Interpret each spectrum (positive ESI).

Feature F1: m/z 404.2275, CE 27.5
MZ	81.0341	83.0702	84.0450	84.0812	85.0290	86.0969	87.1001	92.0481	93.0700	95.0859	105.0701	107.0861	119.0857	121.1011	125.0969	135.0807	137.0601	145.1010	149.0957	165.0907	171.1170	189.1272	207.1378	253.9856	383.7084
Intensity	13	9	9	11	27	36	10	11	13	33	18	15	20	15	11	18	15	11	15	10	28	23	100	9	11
assignment	C5H5O+	-	-	-	C4H5O2+	-	-	-	C7H9+	C7H11+	C8H9+	C8H11+	C9H11+	C9H13+	C8H13O+	C9H11O+	C8H9O2+	C11H13+	C10H13O+	C10H13O2+	C13H15+	C13H17O+	C13H19O2+	-	-
Assignment: Best ion formula, uncertain: C19H34NO8+. (p = 0.85).

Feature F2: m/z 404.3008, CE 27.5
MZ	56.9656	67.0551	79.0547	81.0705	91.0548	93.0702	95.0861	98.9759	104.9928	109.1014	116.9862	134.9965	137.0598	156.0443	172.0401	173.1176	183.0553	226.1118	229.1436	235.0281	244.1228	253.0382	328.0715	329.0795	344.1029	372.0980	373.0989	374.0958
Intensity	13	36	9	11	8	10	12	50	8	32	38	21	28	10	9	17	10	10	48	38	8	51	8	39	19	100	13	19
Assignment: Best ion formula, uncertain: C21H42NO6+. Some main peaks are unassigned, so the spectrum may be mixed.

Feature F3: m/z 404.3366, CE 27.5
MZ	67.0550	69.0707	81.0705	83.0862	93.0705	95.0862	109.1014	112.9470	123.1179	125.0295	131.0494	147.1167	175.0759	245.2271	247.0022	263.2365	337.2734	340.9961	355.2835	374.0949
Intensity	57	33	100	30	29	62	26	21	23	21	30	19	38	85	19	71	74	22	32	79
assignment	C5H7+	C5H9+	C6H9+	C6H11+	C7H9+	C7H11+	C8H13+	-	C9H15+	-	C9H7O+	C11H15+	-	-	-	-	C21H37O3+ (loss of CH9NO2)	-	C21H39O4+ (loss of CH7NO)	-
Assignment: Best ion formula, uncertain: C22H46NO5+. (p = 0.61).

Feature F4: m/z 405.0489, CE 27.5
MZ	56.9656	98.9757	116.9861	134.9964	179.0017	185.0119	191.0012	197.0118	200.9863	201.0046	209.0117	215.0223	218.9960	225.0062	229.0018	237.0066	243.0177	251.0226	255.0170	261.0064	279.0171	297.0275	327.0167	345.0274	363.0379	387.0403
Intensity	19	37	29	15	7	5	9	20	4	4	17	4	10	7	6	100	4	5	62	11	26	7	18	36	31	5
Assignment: Mass differences fit C2H2O to 363.0379, C2H4O2 to 345.0274.

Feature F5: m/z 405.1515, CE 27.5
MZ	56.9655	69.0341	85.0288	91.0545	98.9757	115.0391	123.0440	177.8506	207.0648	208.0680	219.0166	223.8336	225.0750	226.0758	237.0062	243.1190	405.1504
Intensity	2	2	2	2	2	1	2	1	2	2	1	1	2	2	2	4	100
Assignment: Best ion formula, uncertain: C19H26NaO8+.

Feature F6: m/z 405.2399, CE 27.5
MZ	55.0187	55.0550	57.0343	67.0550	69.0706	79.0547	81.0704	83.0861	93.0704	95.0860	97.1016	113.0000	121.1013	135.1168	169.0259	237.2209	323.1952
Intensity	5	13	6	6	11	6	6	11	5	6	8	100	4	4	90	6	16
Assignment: By mass alone: 97.1016 C7H13+, 95.0860 C7H11+, 93.0704 C7H9+, 83.0861 C6H11+, 81.0704 C6H9+, 79.0547 C6H7+, 69.0706 C5H9+, 67.0550 C5H7+, 57.0343 C3H5O+, 55.0550 C4H7+. Ranked ion formulas (unconfirmed): C20H38O6P+ (score 0.32, explains 90%).

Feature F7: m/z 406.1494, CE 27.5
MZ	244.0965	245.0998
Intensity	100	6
assignment	C14H14NO3+	-
Assignment: Likely formula C20H23NO8 ([M+H]+, ion C20H24NO8+). (p = 0.74).

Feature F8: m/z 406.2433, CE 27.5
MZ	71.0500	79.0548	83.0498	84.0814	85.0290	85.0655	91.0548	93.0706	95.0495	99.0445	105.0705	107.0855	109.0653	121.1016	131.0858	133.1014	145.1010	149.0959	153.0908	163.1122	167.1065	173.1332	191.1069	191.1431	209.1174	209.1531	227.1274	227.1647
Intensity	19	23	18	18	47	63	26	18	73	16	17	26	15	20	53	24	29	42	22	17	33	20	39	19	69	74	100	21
assignment	C4H7O+	C6H7+	C5H7O+	-	C4H5O2+	C5H9O+	C7H7+	C7H9+	C6H7O+	C5H7O2+	C8H9+	C8H11+	C7H9O+	C9H13+	C10H11+	C10H13+	C11H13+	C10H13O+	C9H13O2+	C11H15O+	C10H15O2+	C13H17+	C12H15O2+	C13H19O+	C12H17O3+	C13H21O2+	C12H19O4+	C13H23O3+
Assignment: Likely formula C19H32O8 ([M+NH4]+, ion C19H36NO8+). (p = 0.82).

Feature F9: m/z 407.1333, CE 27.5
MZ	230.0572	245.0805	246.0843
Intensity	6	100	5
assignment	-	C14H13O4+	-
Assignment: Best ion formula, uncertain: C20H23O9+. (p = 0.83).

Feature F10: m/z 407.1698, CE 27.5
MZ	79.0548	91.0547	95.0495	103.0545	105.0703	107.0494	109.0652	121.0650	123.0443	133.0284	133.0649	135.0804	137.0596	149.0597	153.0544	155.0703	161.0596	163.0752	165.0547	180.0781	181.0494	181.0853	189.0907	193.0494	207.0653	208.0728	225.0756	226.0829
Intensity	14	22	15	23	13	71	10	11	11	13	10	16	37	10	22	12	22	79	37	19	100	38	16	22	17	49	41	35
assignment	C6H7+	C7H7+	C6H7O+	C8H7+	C8H9+	C7H7O+	C7H9O+	C8H9O+	C7H7O2+	C8H5O2+	C9H9O+	C9H11O+	C8H9O2+	C9H9O2+	C8H9O3+	C8H11O3+	C10H9O2+	C10H11O2+	C9H9O3+	C10H12O3+•	C9H9O4+	C10H13O3+	C12H13O2+	C10H9O4+	C11H11O4+	C11H12O4+•	C11H13O5+	C11H14O5+•
Assignment: [M+H]+ of C21H26O8; a weak lead is COc1cc(CCCO)ccc1OC(CO)C(=O)c1cc(OC)c(O)c(OC)c1 or something close to it. (p = 0.51).
Candidates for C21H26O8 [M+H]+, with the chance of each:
COc1cc(CCCO)ccc1OC(CO)C(=O)c1cc(OC)c(O)c(OC)c1, p=0.38
not listed, p=0.62

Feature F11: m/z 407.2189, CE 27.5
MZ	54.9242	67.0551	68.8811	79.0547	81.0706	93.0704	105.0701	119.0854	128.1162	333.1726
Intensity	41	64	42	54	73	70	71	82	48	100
assignment	-	C5H7+	-	C6H7+	C6H9+	C7H9+	C8H9+	C9H11+	-	-
Assignment: Likely formula C24H32O4 ([M+Na]+, ion C24H32NaO4+). Class: Prenol lipids. (p = 0.73).
Candidates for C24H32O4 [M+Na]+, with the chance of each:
Estradiol dipropionate, CCC(=O)Oc1ccc2c(c1)CCC1C2CCC2(C)C(OC(=O)CC)CCC12, p=0.44
not listed, p=0.56

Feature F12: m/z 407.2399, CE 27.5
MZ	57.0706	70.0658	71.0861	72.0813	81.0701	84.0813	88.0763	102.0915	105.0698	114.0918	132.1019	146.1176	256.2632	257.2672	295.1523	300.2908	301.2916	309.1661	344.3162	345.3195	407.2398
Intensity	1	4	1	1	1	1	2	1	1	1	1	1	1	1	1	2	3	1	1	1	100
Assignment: By mass alone: 146.1176 C7H16NO2+, 132.1019 C6H14NO2+, 114.0918 C6H12NO+, 105.0698 C8H9+, 102.0915 C5H12NO+, 88.0763 C4H10NO+, 84.0813 C5H10N+, 81.0701 C6H9+, 72.0813 C4H10N+, 71.0861 C5H11+, 70.0658 C4H8N+, 57.0706 C4H9+.

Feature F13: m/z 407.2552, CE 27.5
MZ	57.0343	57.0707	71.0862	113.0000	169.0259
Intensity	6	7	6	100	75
assignment	C3H5O+	C4H9+	C5H11+	CH6O4P+	C4H10O5P+
Assignment: Likely formula C20H39O6P ([M+H]+, ion C20H40O6P+). Class: Glycerophospholipids. (p = 0.81).
Candidates, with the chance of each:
CCCCCCCCCCCCCCCC(=O)OCC1COP(=O)(OC)O1 as [M+H]+ (in silico), p=0.16
CCCCCCCCCCCCCCCC(=O)OCC(O)COP(=O)(O)OC as [M+H-H2O]+, p=0.09
not listed, p=0.75

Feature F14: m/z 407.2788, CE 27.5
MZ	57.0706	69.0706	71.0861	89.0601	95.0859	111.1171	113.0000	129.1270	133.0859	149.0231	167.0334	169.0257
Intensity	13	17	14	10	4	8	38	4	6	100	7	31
assignment	C4H9+	C5H9+	C5H11+	-	C7H11+	C8H15+	-	C8H17O+	-	C8H5O3+	C8H7O4+	-
Assignment: Likely formula C24H38O5 ([M+H]+, ion C24H39O5+). (p = 0.80).

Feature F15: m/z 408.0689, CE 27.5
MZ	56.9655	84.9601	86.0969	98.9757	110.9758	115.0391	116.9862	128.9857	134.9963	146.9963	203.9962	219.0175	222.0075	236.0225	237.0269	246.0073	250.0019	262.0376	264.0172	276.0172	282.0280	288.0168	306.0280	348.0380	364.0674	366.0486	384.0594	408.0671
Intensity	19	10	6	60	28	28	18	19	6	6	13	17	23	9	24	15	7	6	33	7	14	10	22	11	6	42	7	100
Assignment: By mass alone: 115.0391 C5H7O3+, 86.0969 C5H12N+.

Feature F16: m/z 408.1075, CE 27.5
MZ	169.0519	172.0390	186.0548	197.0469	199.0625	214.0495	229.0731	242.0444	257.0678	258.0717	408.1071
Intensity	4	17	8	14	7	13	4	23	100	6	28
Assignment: Ranked ion formulas (unconfirmed): C22H18NO7+ (score 0.85, explains 95%); C14H22N3O9S+ (score 0.13, explains 100%). The first would be C22H17NO7 as [M+H]+. Under C22H18NO7+: main product ions: 242.0444 C13H8NO4+, 214.0495 C12H8NO3+, 186.0548 C11H8NO2+, 172.0390 C10H6NO2+.

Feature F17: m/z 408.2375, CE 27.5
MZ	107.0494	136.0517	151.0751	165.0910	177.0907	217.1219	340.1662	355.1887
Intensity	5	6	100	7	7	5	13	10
assignment	C7H7O+	-	C9H11O2+	C10H13O2+	C11H13O2+	C14H17O2+	C21H24O4+•	-
Assignment: Tentatively 2,3-bis[(3,4-dimethoxyphenyl)methyl]butane-1,4-diol, COc1ccc(CC(CO)C(CO)Cc2ccc(OC)c(OC)c2)cc1OC (C22H30O6, [M+NH4]+). Class: Dibenzylbutane lignans. (p = 0.50).
Candidates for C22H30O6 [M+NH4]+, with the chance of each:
2,3-bis[(3,4-dimethoxyphenyl)methyl]butane-1,4-diol, COc1ccc(CC(CO)C(CO)Cc2ccc(OC)c(OC)c2)cc1OC, p=0.50
not listed, p=0.50

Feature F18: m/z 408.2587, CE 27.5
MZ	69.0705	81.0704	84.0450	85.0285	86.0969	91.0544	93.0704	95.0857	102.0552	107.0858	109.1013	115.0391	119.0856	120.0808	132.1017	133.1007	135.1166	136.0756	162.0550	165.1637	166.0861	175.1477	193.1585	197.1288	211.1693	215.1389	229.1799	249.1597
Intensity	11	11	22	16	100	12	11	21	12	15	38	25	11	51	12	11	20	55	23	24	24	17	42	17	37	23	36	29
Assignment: Ranked ion formulas (unconfirmed): C19H38NO8+ (score 0.65, explains 87%). Under C19H38NO8+: main product ions: 229.1799 C13H25O3+, 211.1693 C13H23O2+, 193.1585 C13H21O+, 175.1477 C13H19+, 166.0861 C9H12NO2+, 165.1637 C12H21+, 162.0550 C9H8NO2+, 135.1166 C10H15+, 133.1007 C10H13+, 119.0856 C9H11+, 115.0391 C5H7O3+, 109.1013 C8H13+, 107.0858 C8H11+, 95.0857 C7H11+, 93.0704 C7H9+, 91.0544 C7H7+, 85.0285 C4H5O2+, 81.0704 C6H9+, 69.0705 C5H9+.

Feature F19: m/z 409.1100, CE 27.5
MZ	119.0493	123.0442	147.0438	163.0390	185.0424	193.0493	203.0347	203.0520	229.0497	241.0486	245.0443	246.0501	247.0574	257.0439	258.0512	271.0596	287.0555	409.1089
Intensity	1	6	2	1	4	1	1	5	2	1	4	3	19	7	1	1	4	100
assignment	C8H7O+	C7H7O2+	C9H7O2+	C9H7O3+	C6H10NaO5+	C10H9O4+	C11H7O4+	C6H12NaO6+	-	-	-	C11H11NaO5+•	C11H12NaO5+	C14H9O5+	-	C15H11O5+	C15H11O6+	precursor
Assignment: Likely formula C17H22O10 ([M+Na]+, ion C17H22NaO10+). (p = 0.80).

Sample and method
Source given for the study: Clematis chinensis
Mass spectrometer: Q Exactive
Study: Reference metabolome of Clematis chinensis, several tissues, redundant spectra removed
